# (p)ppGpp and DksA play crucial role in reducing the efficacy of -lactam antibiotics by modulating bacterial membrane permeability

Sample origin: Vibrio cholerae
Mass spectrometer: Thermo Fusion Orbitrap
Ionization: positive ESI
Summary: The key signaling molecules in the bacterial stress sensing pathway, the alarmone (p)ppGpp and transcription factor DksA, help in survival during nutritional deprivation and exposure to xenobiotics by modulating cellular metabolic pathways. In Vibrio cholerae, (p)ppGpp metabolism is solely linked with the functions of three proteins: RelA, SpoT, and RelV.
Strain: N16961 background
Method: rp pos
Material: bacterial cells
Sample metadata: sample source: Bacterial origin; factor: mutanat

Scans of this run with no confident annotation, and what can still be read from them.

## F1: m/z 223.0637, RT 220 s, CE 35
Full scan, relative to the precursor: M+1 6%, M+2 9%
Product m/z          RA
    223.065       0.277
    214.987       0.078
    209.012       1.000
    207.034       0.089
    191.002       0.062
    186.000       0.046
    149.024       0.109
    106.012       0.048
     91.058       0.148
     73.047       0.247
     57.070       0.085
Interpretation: Reads as metal adduct ion. Confidence 0.55.

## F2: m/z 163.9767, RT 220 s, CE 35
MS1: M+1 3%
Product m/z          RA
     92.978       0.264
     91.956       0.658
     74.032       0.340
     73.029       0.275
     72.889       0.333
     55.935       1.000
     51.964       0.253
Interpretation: Reads as inorganic or metal-containing ion. Confidence 0.80.

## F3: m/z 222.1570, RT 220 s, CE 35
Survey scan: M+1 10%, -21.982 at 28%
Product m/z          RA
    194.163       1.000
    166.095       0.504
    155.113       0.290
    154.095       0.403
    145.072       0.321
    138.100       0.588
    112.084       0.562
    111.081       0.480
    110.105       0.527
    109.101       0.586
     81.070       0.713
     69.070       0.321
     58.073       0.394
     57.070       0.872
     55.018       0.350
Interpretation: Neutral losses: CO to 194.163, C4H8 to 166.095, C5H8 to 154.095. Ion formula C14H21O2+; adduct and structure open. The selected precursor is its M+1 isotope peak.

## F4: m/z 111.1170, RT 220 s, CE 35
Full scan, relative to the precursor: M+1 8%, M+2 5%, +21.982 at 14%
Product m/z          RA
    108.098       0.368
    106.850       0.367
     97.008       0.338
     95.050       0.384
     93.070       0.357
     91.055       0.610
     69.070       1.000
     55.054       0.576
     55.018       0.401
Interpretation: Neutral losses: C3H6 to 69.070, C4H8 to 55.054. Peaks explained: 69.070 C5H9+, 55.054 C4H7+. Ion formula C8H15+; adduct and structure open.

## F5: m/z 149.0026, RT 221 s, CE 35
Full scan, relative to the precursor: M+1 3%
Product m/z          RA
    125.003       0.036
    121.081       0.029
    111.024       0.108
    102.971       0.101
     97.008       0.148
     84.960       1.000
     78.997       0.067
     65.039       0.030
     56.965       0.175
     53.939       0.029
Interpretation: Reads as calcium adduct ion (CaC5H5N2O+). Confidence 0.70.

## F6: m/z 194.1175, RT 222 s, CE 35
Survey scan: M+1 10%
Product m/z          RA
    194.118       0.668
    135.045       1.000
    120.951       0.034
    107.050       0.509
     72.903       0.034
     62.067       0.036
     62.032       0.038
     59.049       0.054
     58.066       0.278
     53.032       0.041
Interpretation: Neutral losses: C3H9N to 135.045. Main product ions: 135.045 C8H7O2+, 107.050 C7H7O+, 59.049 C3H7O+, 58.066 C3H8N+. [M]+ of C11H16NO2; best candidate, uncertain: (4-carboxyphenyl)methyl-trimethylazanium, C[N+](C)(C)Cc1ccc(C(=O)O)cc1. Confidence 0.56.
Chance of each structure for C11H16NO2 [M]+: (4-carboxyphenyl)methyl-trimethylazanium, C[N+](C)(C)Cc1ccc(C(=O)O)cc1 0.56 | (3-carboxyphenyl)methyl-trimethylazanium, C[N+](C)(C)Cc1cccc(C(=O)O)c1 0.06 | none of these 0.38

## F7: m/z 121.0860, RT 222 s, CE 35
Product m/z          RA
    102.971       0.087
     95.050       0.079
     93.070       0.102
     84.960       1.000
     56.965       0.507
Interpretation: Tentative composition C5H13O3+. Another ion of the same compound would help confirm this. Some main peaks are unassigned, so the spectrum may be mixed. The spectrum may be mixed.

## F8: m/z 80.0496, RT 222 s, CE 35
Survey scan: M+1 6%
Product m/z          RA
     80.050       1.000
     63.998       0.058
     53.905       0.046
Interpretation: Ion formula C5H6N+; adduct and structure open. A better scan would help confirm this.

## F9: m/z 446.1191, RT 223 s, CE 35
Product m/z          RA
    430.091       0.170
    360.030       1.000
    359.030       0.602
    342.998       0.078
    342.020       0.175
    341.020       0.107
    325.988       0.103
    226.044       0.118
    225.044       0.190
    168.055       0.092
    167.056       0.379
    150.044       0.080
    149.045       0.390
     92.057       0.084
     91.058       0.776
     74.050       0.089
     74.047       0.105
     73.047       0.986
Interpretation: Reads as siloxane background ion. Confidence 0.95.

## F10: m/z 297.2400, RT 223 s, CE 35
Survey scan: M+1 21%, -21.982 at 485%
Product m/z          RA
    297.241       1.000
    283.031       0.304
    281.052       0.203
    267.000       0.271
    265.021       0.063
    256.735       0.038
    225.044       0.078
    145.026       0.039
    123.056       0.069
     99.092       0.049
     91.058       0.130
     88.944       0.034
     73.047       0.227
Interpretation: Ion formula C16H34NaO3+; adduct and structure open. Another ion of the same compound would help confirm this. Some main peaks are unassigned, so the spectrum may be mixed.

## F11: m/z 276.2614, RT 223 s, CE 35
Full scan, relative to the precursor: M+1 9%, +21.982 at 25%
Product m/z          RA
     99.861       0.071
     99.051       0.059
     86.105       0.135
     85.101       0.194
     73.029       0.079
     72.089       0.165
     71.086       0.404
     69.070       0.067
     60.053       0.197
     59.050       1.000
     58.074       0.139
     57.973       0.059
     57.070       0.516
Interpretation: C16H35O3+; most likely C16H34O3 as [M+H]+. No structure assigned. The selected precursor is its M+1 isotope peak. Confidence 0.92.

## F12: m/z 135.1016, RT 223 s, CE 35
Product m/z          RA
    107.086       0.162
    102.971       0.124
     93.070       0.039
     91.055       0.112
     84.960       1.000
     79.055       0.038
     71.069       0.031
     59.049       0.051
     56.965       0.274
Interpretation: Tentative composition C6H15O3+. Some main peaks are unassigned, so the spectrum may be mixed. The spectrum may be mixed.

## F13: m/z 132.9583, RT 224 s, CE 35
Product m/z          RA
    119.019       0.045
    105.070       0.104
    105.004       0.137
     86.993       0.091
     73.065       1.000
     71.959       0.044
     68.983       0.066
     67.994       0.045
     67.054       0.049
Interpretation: Formula: undetermined. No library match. The spectrum may be mixed.

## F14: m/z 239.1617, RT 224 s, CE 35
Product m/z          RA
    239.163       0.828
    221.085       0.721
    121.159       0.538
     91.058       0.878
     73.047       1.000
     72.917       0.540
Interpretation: Reads as siloxane background ion. A better scan would help confirm this. Confidence 0.93. The spectrum may be mixed.

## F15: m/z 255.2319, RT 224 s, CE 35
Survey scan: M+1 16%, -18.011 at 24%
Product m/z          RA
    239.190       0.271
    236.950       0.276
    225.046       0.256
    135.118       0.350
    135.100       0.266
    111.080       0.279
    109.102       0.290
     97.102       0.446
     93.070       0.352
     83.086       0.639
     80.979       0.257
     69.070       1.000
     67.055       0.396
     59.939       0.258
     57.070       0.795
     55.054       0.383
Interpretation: Fragments: 97.102 C7H13+, 83.086 C6H11+, 69.070 C5H9+, 67.055 C5H7+, 57.070 C4H9+, 55.054 C4H7+. C16H31O2+; most likely C16H30O2 as [M+H]+. No structure assigned. Confidence 0.82.
